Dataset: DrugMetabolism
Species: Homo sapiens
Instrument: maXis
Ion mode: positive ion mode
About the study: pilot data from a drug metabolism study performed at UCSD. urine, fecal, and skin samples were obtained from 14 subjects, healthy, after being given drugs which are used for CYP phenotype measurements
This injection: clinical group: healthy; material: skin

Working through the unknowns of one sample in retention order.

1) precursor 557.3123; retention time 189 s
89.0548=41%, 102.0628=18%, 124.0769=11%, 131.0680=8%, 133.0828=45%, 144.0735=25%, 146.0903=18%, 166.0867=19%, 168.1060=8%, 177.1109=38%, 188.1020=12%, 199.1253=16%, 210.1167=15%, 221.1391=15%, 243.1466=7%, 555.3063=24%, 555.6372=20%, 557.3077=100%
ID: Small ions: 146.0903 C5H12N3O2+, 124.0769 C7H10NO+. No formula scored well. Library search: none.

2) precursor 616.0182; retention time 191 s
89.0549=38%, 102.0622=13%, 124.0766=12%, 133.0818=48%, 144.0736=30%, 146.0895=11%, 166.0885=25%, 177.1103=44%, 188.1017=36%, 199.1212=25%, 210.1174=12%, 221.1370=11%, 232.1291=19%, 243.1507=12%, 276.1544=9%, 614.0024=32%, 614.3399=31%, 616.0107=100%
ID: Small ions: 124.0766 C7H10NO+. No formula scored well. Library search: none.

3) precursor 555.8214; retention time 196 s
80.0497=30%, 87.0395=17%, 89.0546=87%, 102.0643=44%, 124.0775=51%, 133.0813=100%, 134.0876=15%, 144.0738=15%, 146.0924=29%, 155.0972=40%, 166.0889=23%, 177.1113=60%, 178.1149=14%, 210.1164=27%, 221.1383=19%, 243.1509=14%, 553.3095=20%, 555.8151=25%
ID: Small ions: 102.0643 C3H8N3O+, 80.0497 C5H6N+. No formula scored well. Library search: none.
